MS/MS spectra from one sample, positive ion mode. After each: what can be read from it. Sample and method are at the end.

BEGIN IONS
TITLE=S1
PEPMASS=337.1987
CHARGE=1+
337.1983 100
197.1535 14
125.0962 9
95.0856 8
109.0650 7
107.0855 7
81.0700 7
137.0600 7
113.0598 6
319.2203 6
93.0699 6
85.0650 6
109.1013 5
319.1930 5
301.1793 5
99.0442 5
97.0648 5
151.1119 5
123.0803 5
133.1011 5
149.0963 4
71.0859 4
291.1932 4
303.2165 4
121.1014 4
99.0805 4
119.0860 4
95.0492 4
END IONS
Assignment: Mass differences fit 2 H2O to 301.1793, CH2O2 to 291.1932. Low-mass fragments fit 133.1011 C10H13+, 121.1014 C9H13+, 119.0860 C9H11+, 109.1013 C8H13+, 107.0855 C8H11+, 95.0856 C7H11+, 93.0699 C7H9+, 81.0700 C6H9+, 71.0859 C5H11+. Retention time: 196 s.

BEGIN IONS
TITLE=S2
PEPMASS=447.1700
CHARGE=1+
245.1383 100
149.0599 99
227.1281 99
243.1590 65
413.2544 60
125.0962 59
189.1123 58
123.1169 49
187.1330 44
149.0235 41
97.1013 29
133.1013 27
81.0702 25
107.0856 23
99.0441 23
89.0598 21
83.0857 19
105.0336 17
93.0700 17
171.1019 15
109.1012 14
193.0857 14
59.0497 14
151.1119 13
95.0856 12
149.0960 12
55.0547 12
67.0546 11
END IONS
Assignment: Formula candidates: C16H31O14+, score 0.34. Low-mass fragments fit 133.1013 C10H13+, 123.1169 C9H15+, 109.1012 C8H13+, 107.0856 C8H11+, 97.1013 C7H13+, 95.0856 C7H11+, 93.0700 C7H9+, 89.0598 C4H9O2+, 83.0857 C6H11+, 81.0702 C6H9+, 67.0546 C5H7+, 59.0497 C3H7O+, 55.0547 C4H7+. Possible markers: 89.0598 (polyethylene glycol unit). Retention time: 198 s.

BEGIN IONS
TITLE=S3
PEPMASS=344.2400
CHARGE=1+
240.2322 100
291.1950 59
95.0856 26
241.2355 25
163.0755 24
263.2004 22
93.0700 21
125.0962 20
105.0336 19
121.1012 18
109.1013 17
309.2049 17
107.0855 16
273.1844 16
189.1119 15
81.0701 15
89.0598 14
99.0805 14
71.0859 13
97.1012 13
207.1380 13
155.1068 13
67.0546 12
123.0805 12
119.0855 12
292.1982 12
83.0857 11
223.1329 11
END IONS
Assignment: Low-mass fragments fit 121.1012 C9H13+, 119.0855 C9H11+, 109.1013 C8H13+, 107.0855 C8H11+, 97.1012 C7H13+, 95.0856 C7H11+, 93.0700 C7H9+, 89.0598 C4H9O2+, 83.0857 C6H11+, 81.0701 C6H9+, 71.0859 C5H11+, 67.0546 C5H7+. Retention time: 195 s.

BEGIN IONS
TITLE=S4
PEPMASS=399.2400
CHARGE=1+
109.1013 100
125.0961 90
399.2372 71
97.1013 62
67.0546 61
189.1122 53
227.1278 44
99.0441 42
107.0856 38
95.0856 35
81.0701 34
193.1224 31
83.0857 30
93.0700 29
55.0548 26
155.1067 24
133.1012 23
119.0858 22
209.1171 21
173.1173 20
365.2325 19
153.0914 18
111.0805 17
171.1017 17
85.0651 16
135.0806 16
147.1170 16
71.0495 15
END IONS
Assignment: Ion C21H35O7+, likely [M+H]+ of C21H34O7; structure open. Estimated probability 0.86. Retention time: 198 s.
Peak assignments: 55.0548 C4H7+; 67.0546 C5H7+; 71.0495 C4H7O+; 81.0701 C6H9+; 83.0857 C6H11+; 85.0651 C5H9O+; 93.0700 C7H9+; 95.0856 C7H11+; 97.1013 C7H13+; 99.0441 C5H7O2+; 107.0856 C8H11+; 109.1013 C8H13+; 111.0805 C7H11O+; 119.0858 C9H11+; 125.0961 C8H13O+; 133.1012 C10H13+; 135.0806 C9H11O+; 147.1170 C11H15+; 153.0914 C9H13O2+; 155.1067 C9H15O2+; 171.1017 C9H15O3+; 173.1173 C9H17O3+; 189.1122 C9H17O4+; 193.1224 C12H17O2+; 209.1171 C12H17O3+; 227.1278 C12H19O4+; 399.2372 C21H35O7+ precursor

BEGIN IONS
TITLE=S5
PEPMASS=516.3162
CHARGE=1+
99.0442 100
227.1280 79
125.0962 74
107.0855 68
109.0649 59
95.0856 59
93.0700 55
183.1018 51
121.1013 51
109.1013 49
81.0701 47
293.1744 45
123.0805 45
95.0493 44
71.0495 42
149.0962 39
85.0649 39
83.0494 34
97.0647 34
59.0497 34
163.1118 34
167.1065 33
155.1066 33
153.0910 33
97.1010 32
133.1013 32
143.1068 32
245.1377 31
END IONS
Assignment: Ion formula probably C26H46NO9+. Estimated probability 0.51. Retention time: 199 s.
Peak assignments: 59.0497 C3H7O+; 71.0495 C4H7O+; 81.0701 C6H9+; 83.0494 C5H7O+; 85.0649 C5H9O+; 93.0700 C7H9+; 95.0493 C6H7O+; 95.0856 C7H11+; 97.0647 C6H9O+; 97.1010 C7H13+; 99.0442 C5H7O2+; 107.0855 C8H11+; 109.0649 C7H9O+; 109.1013 C8H13+; 121.1013 C9H13+; 123.0805 C8H11O+; 125.0962 C8H13O+; 133.1013 C10H13+; 143.1068 C8H15O2+; 149.0962 C10H13O+; 153.0910 C9H13O2+; 155.1066 C9H15O2+; 163.1118 C11H15O+; 167.1065 C10H15O2+; 183.1018 C10H15O3+; 227.1280 C12H19O4+; 245.1377 C12H21O5+; 293.1744 C17H25O4+
Ranked candidates for C26H42O9 [M+NH4]+: Pseudomonic acid D, CC(=CC(=O)OCCCCC=CCCC(=O)O)CC1OCC(CC2OC2C(C)C(C)O)C(O)C1O: 0.43; other: 0.57

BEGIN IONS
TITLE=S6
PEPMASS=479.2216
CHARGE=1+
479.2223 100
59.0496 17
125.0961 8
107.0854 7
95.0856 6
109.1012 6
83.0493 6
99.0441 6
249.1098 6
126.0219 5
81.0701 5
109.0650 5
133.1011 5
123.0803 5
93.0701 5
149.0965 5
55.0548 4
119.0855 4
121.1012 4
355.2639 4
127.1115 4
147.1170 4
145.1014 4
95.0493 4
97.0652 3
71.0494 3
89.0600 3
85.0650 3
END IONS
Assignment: Formula candidates: C20H35N2O11+, score 0.14. Low-mass fragments fit 147.1170 C11H15+, 145.1014 C11H13+, 133.1011 C10H13+, 121.1012 C9H13+, 119.0855 C9H11+, 109.1012 C8H13+, 107.0854 C8H11+, 97.0652 C6H9O+, 95.0856 C7H11+, 93.0701 C7H9+, 89.0600 C4H9O2+, 81.0701 C6H9+, 59.0496 C3H7O+, 55.0548 C4H7+. Possible markers: 89.0600 (polyethylene glycol unit). Retention time: 194 s.

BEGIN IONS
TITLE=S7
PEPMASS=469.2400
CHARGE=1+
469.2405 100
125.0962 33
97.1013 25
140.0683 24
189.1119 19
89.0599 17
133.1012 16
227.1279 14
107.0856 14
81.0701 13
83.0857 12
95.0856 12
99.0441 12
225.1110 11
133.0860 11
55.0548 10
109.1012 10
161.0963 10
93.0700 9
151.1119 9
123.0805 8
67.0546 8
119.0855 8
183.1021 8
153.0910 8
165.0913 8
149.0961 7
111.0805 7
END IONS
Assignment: Ion formula probably C22H38NaO9+. Estimated probability 0.65. Retention time: 193 s.
Peak assignments: 55.0548 C4H7+; 67.0546 C5H7+; 81.0701 C6H9+; 83.0857 C6H11+; 89.0599 C4H9O2+; 93.0700 C7H9+; 95.0856 C7H11+; 97.1013 C7H13+; 99.0441 C5H7O2+; 107.0856 C8H11+; 109.1012 C8H13+; 111.0805 C7H11O+; 119.0855 C9H11+; 123.0805 C8H11O+; 125.0962 C8H13O+; 133.0860 C6H13O3+; 133.1012 C10H13+; 149.0961 C10H13O+; 151.1119 C10H15O+; 153.0910 C9H13O2+; 161.0963 C11H13O+; 165.0913 C10H13O2+; 183.1021 C10H15O3+; 189.1119 C9H17O4+; 227.1279 C12H19O4+; 469.2405 C22H38NaO9+ precursor

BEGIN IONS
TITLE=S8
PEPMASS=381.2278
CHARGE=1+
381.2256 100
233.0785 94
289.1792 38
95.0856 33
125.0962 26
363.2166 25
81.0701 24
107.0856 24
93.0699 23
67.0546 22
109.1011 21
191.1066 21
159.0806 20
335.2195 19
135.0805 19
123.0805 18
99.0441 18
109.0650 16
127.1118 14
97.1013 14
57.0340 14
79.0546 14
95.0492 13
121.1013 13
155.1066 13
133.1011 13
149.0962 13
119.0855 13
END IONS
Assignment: The ion is C21H33O6+. This scan alone may not settle the call. Estimated probability 0.97. Retention time: 194 s.
Peak assignments: 57.0340 C3H5O+; 67.0546 C5H7+; 79.0546 C6H7+; 81.0701 C6H9+; 93.0699 C7H9+; 95.0492 C6H7O+; 95.0856 C7H11+; 97.1013 C7H13+; 99.0441 C5H7O2+; 107.0856 C8H11+; 109.0650 C7H9O+; 109.1011 C8H13+; 119.0855 C9H11+; 121.1013 C9H13+; 123.0805 C8H11O+; 125.0962 C8H13O+; 127.1118 C8H15O+; 133.1011 C10H13+; 135.0805 C9H11O+; 149.0962 C10H13O+; 155.1066 C9H15O2+; 159.0806 C11H11O+; 191.1066 C12H15O2+; 289.1792 C18H25O3+; 363.2166 C21H31O5+; 381.2256 C21H33O6+ precursor

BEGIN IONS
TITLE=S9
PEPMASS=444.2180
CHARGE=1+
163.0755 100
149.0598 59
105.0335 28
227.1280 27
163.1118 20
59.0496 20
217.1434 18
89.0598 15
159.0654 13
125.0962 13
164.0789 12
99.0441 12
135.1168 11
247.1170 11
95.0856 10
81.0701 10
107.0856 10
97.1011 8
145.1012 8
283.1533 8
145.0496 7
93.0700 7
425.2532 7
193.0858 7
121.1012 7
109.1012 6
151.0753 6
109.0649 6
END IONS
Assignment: Formula candidates: C16H34N3O11+, score 0.10. Low-mass fragments fit 145.1012 C11H13+, 135.1168 C10H15+, 121.1012 C9H13+, 109.1012 C8H13+, 107.0856 C8H11+, 97.1011 C7H13+, 95.0856 C7H11+, 93.0700 C7H9+, 89.0598 C4H9O2+, 81.0701 C6H9+, 59.0496 C3H7O+. Retention time: 196 s.

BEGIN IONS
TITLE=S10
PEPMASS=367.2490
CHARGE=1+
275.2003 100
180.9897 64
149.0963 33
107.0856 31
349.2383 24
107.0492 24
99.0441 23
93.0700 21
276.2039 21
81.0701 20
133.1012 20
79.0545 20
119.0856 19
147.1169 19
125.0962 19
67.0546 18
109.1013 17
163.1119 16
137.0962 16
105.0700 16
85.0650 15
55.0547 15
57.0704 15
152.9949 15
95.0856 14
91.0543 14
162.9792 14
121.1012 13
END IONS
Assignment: A weak lead: MG 18:4;O, C21H34O5, [M+H]+. Estimated probability 0.68. Retention time: 194 s.
Peak assignments: 55.0547 C4H7+; 57.0704 C4H9+; 67.0546 C5H7+; 79.0545 C6H7+; 81.0701 C6H9+; 85.0650 C5H9O+; 91.0543 C7H7+; 93.0700 C7H9+; 95.0856 C7H11+; 99.0441 C5H7O2+; 105.0700 C8H9+; 107.0492 C7H7O+; 107.0856 C8H11+; 109.1013 C8H13+; 119.0856 C9H11+; 121.1012 C9H13+; 125.0962 C8H13O+; 133.1012 C10H13+; 137.0962 C9H13O+; 147.1169 C11H15+; 149.0963 C10H13O+; 163.1119 C11H15O+; 275.2003 C18H27O2+; 349.2383 C21H33O4+

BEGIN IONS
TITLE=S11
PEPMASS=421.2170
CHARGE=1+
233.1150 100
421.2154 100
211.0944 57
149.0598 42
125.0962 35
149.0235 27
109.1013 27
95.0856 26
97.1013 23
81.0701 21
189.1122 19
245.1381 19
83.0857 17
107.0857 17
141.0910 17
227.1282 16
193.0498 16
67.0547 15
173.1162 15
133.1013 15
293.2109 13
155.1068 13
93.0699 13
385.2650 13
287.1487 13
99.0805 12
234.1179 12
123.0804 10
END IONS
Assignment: Low-mass fragments fit 133.1013 C10H13+, 109.1013 C8H13+, 107.0857 C8H11+, 97.1013 C7H13+, 95.0856 C7H11+, 93.0699 C7H9+, 83.0857 C6H11+, 81.0701 C6H9+, 67.0547 C5H7+. Retention time: 197 s.

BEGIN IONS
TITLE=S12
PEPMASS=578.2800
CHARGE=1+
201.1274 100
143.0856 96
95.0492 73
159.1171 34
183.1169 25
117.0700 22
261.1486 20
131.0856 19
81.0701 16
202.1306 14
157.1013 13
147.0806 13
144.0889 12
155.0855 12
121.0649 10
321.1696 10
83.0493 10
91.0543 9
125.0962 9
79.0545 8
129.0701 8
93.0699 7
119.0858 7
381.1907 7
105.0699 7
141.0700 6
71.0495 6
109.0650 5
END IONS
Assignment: Ion C26H44NO13+, likely [M+NH4]+ of C26H40O13; structure open. Estimated probability 0.88. Retention time: 193 s.
Peak assignments: 71.0495 C4H7O+; 79.0545 C6H7+; 81.0701 C6H9+; 83.0493 C5H7O+; 91.0543 C7H7+; 93.0699 C7H9+; 95.0492 C6H7O+; 105.0699 C8H9+; 109.0650 C7H9O+; 117.0700 C9H9+; 119.0858 C9H11+; 121.0649 C8H9O+; 125.0962 C8H13O+; 129.0701 C10H9+; 131.0856 C10H11+; 141.0700 C11H9+; 143.0856 C11H11+; 147.0806 C10H11O+; 155.0855 C12H11+; 157.1013 C12H13+; 159.1171 C12H15+; 183.1169 C14H15+; 201.1274 C14H17O+; 261.1486 C16H21O3+; 321.1696 C18H25O5+; 381.1907 C20H29O7+

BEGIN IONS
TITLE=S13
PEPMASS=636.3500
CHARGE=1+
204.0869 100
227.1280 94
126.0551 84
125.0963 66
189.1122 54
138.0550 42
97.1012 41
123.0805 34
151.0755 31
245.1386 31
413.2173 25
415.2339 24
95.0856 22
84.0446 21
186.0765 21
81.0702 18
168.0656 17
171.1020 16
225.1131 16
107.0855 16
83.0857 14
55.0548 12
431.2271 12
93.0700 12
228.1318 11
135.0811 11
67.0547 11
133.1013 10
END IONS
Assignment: Formula candidates: C30H55NO11P+, score 0.12. Low-mass fragments fit 135.0811 C9H11O+, 133.1013 C10H13+, 107.0855 C8H11+, 97.1012 C7H13+, 95.0856 C7H11+, 93.0700 C7H9+, 84.0446 C4H6NO+, 83.0857 C6H11+, 81.0702 C6H9+, 67.0547 C5H7+, 55.0548 C4H7+. Possible markers: 84.0446 (glutamate or glutamine fragment). Retention time: 199 s.

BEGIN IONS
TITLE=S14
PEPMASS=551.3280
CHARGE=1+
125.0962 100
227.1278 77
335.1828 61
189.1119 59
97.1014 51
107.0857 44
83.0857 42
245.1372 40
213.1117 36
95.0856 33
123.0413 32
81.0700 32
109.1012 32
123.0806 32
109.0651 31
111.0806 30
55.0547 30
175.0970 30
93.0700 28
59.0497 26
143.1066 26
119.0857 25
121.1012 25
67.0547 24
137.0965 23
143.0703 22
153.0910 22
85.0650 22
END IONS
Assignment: Low-mass fragments fit 137.0965 C9H13O+, 121.1012 C9H13+, 119.0857 C9H11+, 109.1012 C8H13+, 107.0857 C8H11+, 97.1014 C7H13+, 95.0856 C7H11+, 93.0700 C7H9+, 83.0857 C6H11+, 81.0700 C6H9+, 67.0547 C5H7+, 59.0497 C3H7O+, 55.0547 C4H7+. Retention time: 195 s.

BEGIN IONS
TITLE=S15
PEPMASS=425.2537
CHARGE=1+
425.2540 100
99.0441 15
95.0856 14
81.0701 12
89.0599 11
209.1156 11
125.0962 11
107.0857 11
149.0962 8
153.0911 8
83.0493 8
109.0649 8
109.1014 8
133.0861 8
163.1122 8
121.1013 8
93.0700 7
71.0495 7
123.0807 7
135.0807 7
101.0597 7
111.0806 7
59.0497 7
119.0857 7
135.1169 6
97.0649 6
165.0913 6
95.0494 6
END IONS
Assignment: Ion formula probably C23H37O7+. This scan alone may not settle the call. Estimated probability 0.71. Retention time: 194 s.
Peak assignments: 59.0497 C3H7O+; 71.0495 C4H7O+; 81.0701 C6H9+; 83.0493 C5H7O+; 89.0599 C4H9O2+; 93.0700 C7H9+; 95.0494 C6H7O+; 95.0856 C7H11+; 97.0649 C6H9O+; 99.0441 C5H7O2+; 101.0597 C5H9O2+; 107.0857 C8H11+; 109.0649 C7H9O+; 109.1014 C8H13+; 111.0806 C7H11O+; 119.0857 C9H11+; 121.1013 C9H13+; 123.0807 C8H11O+; 125.0962 C8H13O+; 133.0861 C6H13O3+; 135.0807 C9H11O+; 135.1169 C10H15+; 149.0962 C10H13O+; 153.0911 C9H13O2+; 163.1122 C11H15O+; 165.0913 C10H13O2+; 425.2540 C23H37O7+ precursor

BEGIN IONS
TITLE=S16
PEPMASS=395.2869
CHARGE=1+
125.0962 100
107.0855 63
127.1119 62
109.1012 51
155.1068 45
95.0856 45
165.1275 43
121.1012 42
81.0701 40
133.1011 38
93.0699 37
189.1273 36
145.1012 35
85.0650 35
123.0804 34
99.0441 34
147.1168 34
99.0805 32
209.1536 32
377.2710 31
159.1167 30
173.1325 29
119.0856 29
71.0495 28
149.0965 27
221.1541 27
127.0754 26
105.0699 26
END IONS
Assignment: Low-mass fragments fit 173.1325 C13H17+, 159.1167 C12H15+, 149.0965 C10H13O+, 147.1168 C11H15+, 145.1012 C11H13+, 133.1011 C10H13+, 121.1012 C9H13+, 119.0856 C9H11+, 109.1012 C8H13+, 107.0855 C8H11+, 105.0699 C8H9+, 95.0856 C7H11+, 93.0699 C7H9+, 81.0701 C6H9+, 71.0495 C4H7O+. Retention time: 193 s.

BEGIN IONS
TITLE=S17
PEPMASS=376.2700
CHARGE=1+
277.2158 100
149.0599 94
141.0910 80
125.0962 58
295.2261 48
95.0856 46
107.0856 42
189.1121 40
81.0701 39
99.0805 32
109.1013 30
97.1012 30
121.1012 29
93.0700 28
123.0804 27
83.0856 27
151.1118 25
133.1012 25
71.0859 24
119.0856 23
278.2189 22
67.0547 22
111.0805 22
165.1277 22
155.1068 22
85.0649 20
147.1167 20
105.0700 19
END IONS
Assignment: Ion C19H38NO6+, likely [M+NH4]+ of C19H34O6; structure open. Estimated probability 0.73. Retention time: 196 s.
Peak assignments: 67.0547 C5H7+; 71.0859 C5H11+; 81.0701 C6H9+; 83.0856 C6H11+; 85.0649 C5H9O+; 93.0700 C7H9+; 95.0856 C7H11+; 97.1012 C7H13+; 99.0805 C6H11O+; 105.0700 C8H9+; 107.0856 C8H11+; 109.1013 C8H13+; 111.0805 C7H11O+; 119.0856 C9H11+; 121.1012 C9H13+; 123.0804 C8H11O+; 125.0962 C8H13O+; 133.1012 C10H13+; 141.0910 C8H13O2+; 147.1167 C11H15+; 149.0599 C9H9O2+; 151.1118 C10H15O+; 155.1068 C9H15O2+; 165.1277 C11H17O+; 189.1121 C9H17O4+; 277.2158 C18H29O2+; 295.2261 C18H31O3+

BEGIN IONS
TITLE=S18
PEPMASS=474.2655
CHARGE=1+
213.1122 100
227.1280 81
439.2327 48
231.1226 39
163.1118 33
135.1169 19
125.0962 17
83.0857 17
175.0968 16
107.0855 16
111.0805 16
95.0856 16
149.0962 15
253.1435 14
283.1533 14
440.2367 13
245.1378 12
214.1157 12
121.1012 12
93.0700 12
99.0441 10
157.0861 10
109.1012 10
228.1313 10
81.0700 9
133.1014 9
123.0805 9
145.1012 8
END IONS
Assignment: Low-mass fragments fit 145.1012 C11H13+, 135.1169 C10H15+, 133.1014 C10H13+, 121.1012 C9H13+, 109.1012 C8H13+, 107.0855 C8H11+, 95.0856 C7H11+, 93.0700 C7H9+, 83.0857 C6H11+, 81.0700 C6H9+. Retention time: 194 s.

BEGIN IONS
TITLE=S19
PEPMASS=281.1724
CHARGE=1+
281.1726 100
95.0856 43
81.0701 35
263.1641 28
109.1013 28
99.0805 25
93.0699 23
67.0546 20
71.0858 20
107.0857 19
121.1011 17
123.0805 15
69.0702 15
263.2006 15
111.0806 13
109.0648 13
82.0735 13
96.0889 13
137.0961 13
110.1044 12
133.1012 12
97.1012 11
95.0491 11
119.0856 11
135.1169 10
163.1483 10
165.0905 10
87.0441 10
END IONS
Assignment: Ion C14H26NaO4+, likely [M+Na]+ of C14H26O4; structure open. This scan alone may not settle the call. Estimated probability 0.70. Retention time: 197 s.
Peak assignments: 67.0546 C5H7+; 69.0702 C5H9+; 71.0858 C5H11+; 81.0701 C6H9+; 87.0441 C4H7O2+; 93.0699 C7H9+; 95.0491 C6H7O+; 95.0856 C7H11+; 97.1012 C7H13+; 99.0805 C6H11O+; 107.0857 C8H11+; 109.0648 C7H9O+; 109.1013 C8H13+; 111.0806 C7H11O+; 119.0856 C9H11+; 121.1011 C9H13+; 123.0805 C8H11O+; 133.1012 C10H13+; 135.1169 C10H15+; 137.0961 C9H13O+; 163.1483 C12H19+; 281.1726 C14H26NaO4+ precursor
Ranked candidates for C14H26O4 [M+Na]+: Tetradecanedioic acid, O=C(O)CCCCCCCCCCCCC(=O)O: 0.14; other: 0.86

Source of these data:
Species: Homo sapiens
Instrument: Q Exactive
Material: feces
Time: day 6
Extract: ethanol-water (9:1)
Method: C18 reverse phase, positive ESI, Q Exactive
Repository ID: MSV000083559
